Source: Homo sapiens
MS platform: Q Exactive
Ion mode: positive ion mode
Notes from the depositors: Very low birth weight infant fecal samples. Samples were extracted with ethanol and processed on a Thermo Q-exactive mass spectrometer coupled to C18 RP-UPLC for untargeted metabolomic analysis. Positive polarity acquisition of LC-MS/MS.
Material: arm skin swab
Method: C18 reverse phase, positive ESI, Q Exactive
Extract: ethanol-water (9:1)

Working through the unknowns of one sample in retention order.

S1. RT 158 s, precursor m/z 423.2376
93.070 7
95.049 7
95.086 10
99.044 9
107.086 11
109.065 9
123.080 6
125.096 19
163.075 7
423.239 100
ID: Formula candidates: C23H35O7+ (score 0.52, explains 100%). If right, neutral C23H34O7, [M+H]+. If C23H35O7+: fragments: 163.075 C10H11O2+, 109.065 C7H9O+, 107.086 C8H11+, 99.044 C5H7O2+, 95.086 C7H11+, 95.049 C6H7O+, 93.070 C7H9+. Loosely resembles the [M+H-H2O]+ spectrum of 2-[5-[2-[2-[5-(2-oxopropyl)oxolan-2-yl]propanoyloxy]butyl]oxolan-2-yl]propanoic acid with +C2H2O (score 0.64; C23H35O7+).

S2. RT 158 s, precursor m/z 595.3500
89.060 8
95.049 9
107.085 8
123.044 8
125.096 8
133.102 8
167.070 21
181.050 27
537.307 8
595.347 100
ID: Best ion formula, uncertain: C32H51O10+.
Peak assignments: 89.060 = C4H9O2+; 95.049 = C6H7O+; 107.085 = C8H11+; 123.044 = C7H7O2+; 133.102 = C10H13+; 167.070 = C9H11O3+; 181.050 = C9H9O4+; 537.307 = C29H45O9+ (C3H6O lost); 595.347 = C32H51O10+ (precursor)
Candidates for C32H50O10 [M+H]+, with the chance of each: 38% 13-deoxytedanolide, CC=CC(C)C1OC1(C)C(O)C1COC(=O)C(O)C(OC)C(C)C(=O)C(C)C(O)C(C)=CC(C)C(=O)CCC(C)C1=O; 62% other

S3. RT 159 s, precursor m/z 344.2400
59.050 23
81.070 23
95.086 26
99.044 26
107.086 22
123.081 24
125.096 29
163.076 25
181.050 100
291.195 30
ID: By mass alone: 107.086 C8H11+, 95.086 C7H11+, 81.070 C6H9+, 59.050 C3H7O+.

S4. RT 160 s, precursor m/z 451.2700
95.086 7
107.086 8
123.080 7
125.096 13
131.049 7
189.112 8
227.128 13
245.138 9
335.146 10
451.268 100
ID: Best ion formula, uncertain: C25H39O7+. A better scan would help confirm this.
Peak assignments: 95.086 = C7H11+; 107.086 = C8H11+; 131.049 = C9H7O+; 189.112 = C9H17O4+; 227.128 = C12H19O4+; 245.138 = C12H21O5+; 451.268 = C25H39O7+ (precursor)

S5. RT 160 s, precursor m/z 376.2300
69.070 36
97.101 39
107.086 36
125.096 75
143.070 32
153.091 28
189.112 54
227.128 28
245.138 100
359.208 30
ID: Likely formula C18H30O7 ([M+NH4]+, ion C18H34NO7+). A better scan would help confirm this.
Peak assignments: 69.070 = C5H9+; 97.101 = C7H13+; 107.086 = C8H11+; 143.070 = C7H11O3+; 153.091 = C9H13O2+; 189.112 = C9H17O4+ (C9H17NO3 lost); 227.128 = C12H19O4+ (C6H15NO3 lost); 245.138 = C12H21O5+ (C6H13NO2 lost); 359.208 = C18H31O7+ (NH3 lost)

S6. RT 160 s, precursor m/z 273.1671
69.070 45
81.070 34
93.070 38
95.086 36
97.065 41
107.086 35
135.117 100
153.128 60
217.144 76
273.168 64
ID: By mass alone: 135.117 C10H15+, 107.086 C8H11+, 95.086 C7H11+, 93.070 C7H9+, 81.070 C6H9+, 69.070 C5H9+. Formula candidates: C12H26NaO5+ (score 0.31, explains 96%).

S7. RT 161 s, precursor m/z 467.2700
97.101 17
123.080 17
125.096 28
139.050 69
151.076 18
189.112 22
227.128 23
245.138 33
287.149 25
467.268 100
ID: By mass alone: 97.101 C7H13+.

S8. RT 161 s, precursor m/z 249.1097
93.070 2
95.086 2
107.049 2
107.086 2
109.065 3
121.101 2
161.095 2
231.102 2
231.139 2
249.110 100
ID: Likely formula C12H18O4 ([M+Na]+, ion C12H18NaO4+). A better scan would help confirm this.
Peak assignments: 93.070 = C7H9+ (C5H9NaO4 lost); 95.086 = C7H11+ (C5H7NaO4 lost); 107.049 = C7H7O+ (C5H11NaO3 lost); 107.086 = C8H11+ (C4H7NaO4 lost); 109.065 = C7H9O+ (C5H9NaO3 lost); 161.095 = C11H13O+ (CH5NaO3 lost); 249.110 = C12H18NaO4+ (precursor)
Candidates for C12H18O4 [M+Na]+, with the chance of each: 12% C=CCC12CCC3(C)OC1(C)OOC2(C)O3; 4% Dendrodolide F, CC1CC=CC(O)CC=CC(O)CC(=O)O1; 84% other

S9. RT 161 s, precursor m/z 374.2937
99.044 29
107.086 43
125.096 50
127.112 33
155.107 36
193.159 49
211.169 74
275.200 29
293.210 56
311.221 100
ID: By mass alone: 107.086 C8H11+.

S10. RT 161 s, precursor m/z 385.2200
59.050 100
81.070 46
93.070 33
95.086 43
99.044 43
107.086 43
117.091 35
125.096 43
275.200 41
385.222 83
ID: Best ion formula, uncertain: C20H33O7+. Another ion of the same compound would help confirm this.
Peak assignments: 59.050 = C3H7O+; 81.070 = C6H9+; 93.070 = C7H9+; 95.086 = C7H11+; 99.044 = C5H7O2+; 107.086 = C8H11+; 117.091 = C6H13O2+; 275.200 = C18H27O2+ (C2H6O5 lost); 385.222 = C20H33O7+ (precursor)

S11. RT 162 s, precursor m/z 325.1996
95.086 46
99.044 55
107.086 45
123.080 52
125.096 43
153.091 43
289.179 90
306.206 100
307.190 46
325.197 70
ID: Best ion formula, uncertain: C18H29O5+. A better scan would help confirm this.
Peak assignments: 95.086 = C7H11+; 99.044 = C5H7O2+; 107.086 = C8H11+; 153.091 = C9H13O2+ (C9H16O3 lost); 289.179 = C18H25O3+ (2 H2O lost); 307.190 = C18H27O4+ (H2O lost); 325.197 = C18H29O5+ (precursor)

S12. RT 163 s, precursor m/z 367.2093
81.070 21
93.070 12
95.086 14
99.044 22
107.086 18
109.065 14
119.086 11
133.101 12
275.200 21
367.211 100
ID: Likely formula C20H30O6 ([M+H]+, ion C20H31O6+). A better scan would help confirm this.
Peak assignments: 81.070 = C6H9+; 93.070 = C7H9+; 95.086 = C7H11+; 99.044 = C5H7O2+; 107.086 = C8H11+; 109.065 = C7H9O+; 119.086 = C9H11+; 133.101 = C10H13+; 275.200 = C18H27O2+ (C2H4O4 lost); 367.211 = C20H31O6+ (precursor)

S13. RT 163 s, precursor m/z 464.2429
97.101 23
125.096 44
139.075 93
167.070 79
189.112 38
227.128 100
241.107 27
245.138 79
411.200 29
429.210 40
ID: By mass alone: 97.101 C7H13+.

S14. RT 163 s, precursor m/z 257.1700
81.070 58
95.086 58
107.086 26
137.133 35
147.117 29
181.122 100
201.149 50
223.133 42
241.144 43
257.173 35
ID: By mass alone: 137.133 C10H17+, 107.086 C8H11+, 95.086 C7H11+, 81.070 C6H9+.

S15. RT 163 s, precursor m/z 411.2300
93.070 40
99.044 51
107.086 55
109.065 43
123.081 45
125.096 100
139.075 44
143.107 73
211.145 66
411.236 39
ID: By mass alone: 107.086 C8H11+, 93.070 C7H9+.

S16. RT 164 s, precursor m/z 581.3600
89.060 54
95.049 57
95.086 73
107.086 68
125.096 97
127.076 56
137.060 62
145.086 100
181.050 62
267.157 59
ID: By mass alone: 107.086 C8H11+, 95.086 C7H11+, 89.060 C4H9O2+. Often a marker: 89.060 (polyethylene glycol unit); isomers are possible.

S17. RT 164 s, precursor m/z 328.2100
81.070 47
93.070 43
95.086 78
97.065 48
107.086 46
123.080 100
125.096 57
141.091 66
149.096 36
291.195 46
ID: Best ion formula, uncertain: C17H30NO5+. A better scan would help confirm this.
Peak assignments: 81.070 = C6H9+; 93.070 = C7H9+; 95.086 = C7H11+; 97.065 = C6H9O+; 107.086 = C8H11+; 141.091 = C8H13O2+ (C9H17NO3 lost); 149.096 = C10H13O+ (C7H17NO4 lost)

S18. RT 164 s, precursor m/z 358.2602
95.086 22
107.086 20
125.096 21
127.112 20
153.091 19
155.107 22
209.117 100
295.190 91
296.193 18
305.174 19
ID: Best ion formula, uncertain: C19H36NO5+.
Peak assignments: 95.086 = C7H11+; 107.086 = C8H11+; 127.112 = C8H15O+; 153.091 = C9H13O2+; 155.107 = C9H15O2+; 295.190 = C17H27O4+ (C2H9NO lost)

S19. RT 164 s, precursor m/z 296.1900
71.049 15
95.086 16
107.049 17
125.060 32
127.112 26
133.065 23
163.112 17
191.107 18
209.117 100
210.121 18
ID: By mass alone: 95.086 C7H11+.

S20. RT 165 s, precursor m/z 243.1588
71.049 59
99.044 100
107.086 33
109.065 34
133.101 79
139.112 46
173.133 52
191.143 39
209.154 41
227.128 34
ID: Likely formula C13H22O4 ([M+H]+, ion C13H23O4+).
Peak assignments: 71.049 = C4H7O+ (C9H16O3 lost); 99.044 = C5H7O2+ (C8H16O2 lost); 107.086 = C8H11+ (C5H12O4 lost); 109.065 = C7H9O+ (C6H14O3 lost); 133.101 = C10H13+ (C3H10O4 lost); 139.112 = C9H15O+ (C4H8O3 lost); 227.128 = C12H19O4+ (CH4 lost)

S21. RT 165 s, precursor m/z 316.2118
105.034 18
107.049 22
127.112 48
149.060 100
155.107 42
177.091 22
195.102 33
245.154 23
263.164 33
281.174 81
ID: Likely formula C16H26O5 ([M+NH4]+, ion C16H30NO5+).
Peak assignments: 105.034 = C7H5O+; 107.049 = C7H7O+; 127.112 = C8H15O+ (C8H15NO4 lost); 149.060 = C9H9O2+ (C7H21NO3 lost); 155.107 = C9H15O2+ (C7H15NO3 lost); 245.154 = C16H21O2+ (H9NO3 lost); 263.164 = C16H23O3+ (2 H2O + NH3 lost); 281.174 = C16H25O4+ (H2O + NH3 lost)

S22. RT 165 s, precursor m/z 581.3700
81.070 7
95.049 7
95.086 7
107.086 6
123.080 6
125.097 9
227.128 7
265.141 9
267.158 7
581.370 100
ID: By mass alone: 107.086 C8H11+, 95.086 C7H11+, 81.070 C6H9+.

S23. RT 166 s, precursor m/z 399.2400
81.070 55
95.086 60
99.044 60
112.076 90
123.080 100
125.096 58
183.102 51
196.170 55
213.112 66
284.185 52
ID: By mass alone: 95.086 C7H11+, 81.070 C6H9+. Formula candidates: C22H31N4O3+ (score 0.11, explains 100%).

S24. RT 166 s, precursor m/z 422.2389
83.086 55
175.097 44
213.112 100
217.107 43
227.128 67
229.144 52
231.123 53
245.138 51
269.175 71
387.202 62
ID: Best ion formula, uncertain: C19H36NO9+.
Peak assignments: 83.086 = C6H11+; 175.097 = C8H15O4+; 213.112 = C11H17O4+; 217.107 = C10H17O5+; 227.128 = C12H19O4+ (C7H17NO5 lost); 229.144 = C12H21O4+ (C7H15NO5 lost); 231.123 = C11H19O5+ (C8H17NO4 lost); 245.138 = C12H21O5+ (C7H15NO4 lost); 269.175 = C15H25O4+ (C4H11NO5 lost); 387.202 = C19H31O8+ (H2O + NH3 lost)

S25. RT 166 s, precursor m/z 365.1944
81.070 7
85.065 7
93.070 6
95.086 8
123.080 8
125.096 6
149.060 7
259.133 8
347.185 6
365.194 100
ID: Best ion formula, uncertain: C20H29O6+. A better scan would help confirm this.
Peak assignments: 81.070 = C6H9+; 85.065 = C5H9O+; 93.070 = C7H9+; 95.086 = C7H11+; 149.060 = C9H9O2+; 259.133 = C16H19O3+ (C4H10O3 lost); 347.185 = C20H27O5+ (H2O lost); 365.194 = C20H29O6+ (precursor)

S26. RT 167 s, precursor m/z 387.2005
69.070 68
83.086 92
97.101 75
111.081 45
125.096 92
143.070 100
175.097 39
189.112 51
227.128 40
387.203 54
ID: Likely formula C19H30O8 ([M+H]+, ion C19H31O8+).
Peak assignments: 69.070 = C5H9+; 83.086 = C6H11+; 97.101 = C7H13+; 111.081 = C7H11O+; 143.070 = C7H11O3+; 175.097 = C8H15O4+; 189.112 = C9H17O4+ (C10H14O4 lost); 227.128 = C12H19O4+ (C7H12O4 lost); 387.203 = C19H31O8+ (precursor)

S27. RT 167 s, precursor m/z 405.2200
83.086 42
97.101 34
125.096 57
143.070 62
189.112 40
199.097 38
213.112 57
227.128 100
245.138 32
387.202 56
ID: By mass alone: 97.101 C7H13+, 83.086 C6H11+.

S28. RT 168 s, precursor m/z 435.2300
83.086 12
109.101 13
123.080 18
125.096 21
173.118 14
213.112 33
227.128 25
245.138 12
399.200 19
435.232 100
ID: Best ion formula, uncertain: C26H36KO3+. Another ion of the same compound would help confirm this.
Peak assignments: 83.086 = C6H11+; 109.101 = C8H13+; 173.118 = C9H17O3+; 435.232 = C26H36KO3+ (precursor)

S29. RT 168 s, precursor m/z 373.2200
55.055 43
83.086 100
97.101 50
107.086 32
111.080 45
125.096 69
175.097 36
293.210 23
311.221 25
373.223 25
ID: Likely formula C19H32O7 ([M+H]+, ion C19H33O7+).
Peak assignments: 55.055 = C4H7+; 83.086 = C6H11+; 97.101 = C7H13+; 107.086 = C8H11+; 111.080 = C7H11O+; 175.097 = C8H15O4+ (C11H18O3 lost); 293.210 = C18H29O3+ (CH4O4 lost); 311.221 = C18H31O4+ (CH2O3 lost); 373.223 = C19H33O7+ (precursor)

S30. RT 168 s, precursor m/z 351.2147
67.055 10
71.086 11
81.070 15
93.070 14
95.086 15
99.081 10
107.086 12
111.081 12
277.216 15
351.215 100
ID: Best ion formula, uncertain: C20H31O5+. A better scan would help confirm this.
Peak assignments: 67.055 = C5H7+; 71.086 = C5H11+; 81.070 = C6H9+; 93.070 = C7H9+; 95.086 = C7H11+; 99.081 = C6H11O+; 107.086 = C8H11+; 111.081 = C7H11O+; 277.216 = C18H29O2+ (C2H2O3 lost); 351.215 = C20H31O5+ (precursor)

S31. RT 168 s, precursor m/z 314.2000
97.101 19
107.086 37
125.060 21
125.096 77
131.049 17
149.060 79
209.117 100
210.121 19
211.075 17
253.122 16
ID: By mass alone: 107.086 C8H11+, 97.101 C7H13+.

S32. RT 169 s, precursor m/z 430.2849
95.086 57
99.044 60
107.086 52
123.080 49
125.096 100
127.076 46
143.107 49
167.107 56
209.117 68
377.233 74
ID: By mass alone: 107.086 C8H11+, 95.086 C7H11+.

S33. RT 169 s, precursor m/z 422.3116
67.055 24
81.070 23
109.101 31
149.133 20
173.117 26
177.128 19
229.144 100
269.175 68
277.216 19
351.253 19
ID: Likely the lipid MG 18:1;O3 (C21H40O7, [M+NH4]+).
Peak assignments: 67.055 = C5H7+; 81.070 = C6H9+; 109.101 = C8H13+; 149.133 = C11H17+; 173.117 = C9H17O3+; 177.128 = C12H17O+; 229.144 = C12H21O4+ (C9H23NO3 lost); 277.216 = C18H29O2+ (C3H15NO5 lost); 351.253 = C21H35O4+ (H9NO3 lost)

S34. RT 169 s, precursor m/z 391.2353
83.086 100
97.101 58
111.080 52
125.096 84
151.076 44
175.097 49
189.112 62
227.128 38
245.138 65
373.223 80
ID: Best ion formula, uncertain: C19H35O8+.
Peak assignments: 83.086 = C6H11+; 97.101 = C7H13+; 111.080 = C7H11O+; 151.076 = C9H11O2+; 175.097 = C8H15O4+; 189.112 = C9H17O4+; 227.128 = C12H19O4+ (C7H16O4 lost); 245.138 = C12H21O5+ (C7H14O3 lost); 373.223 = C19H33O7+ (H2O lost)
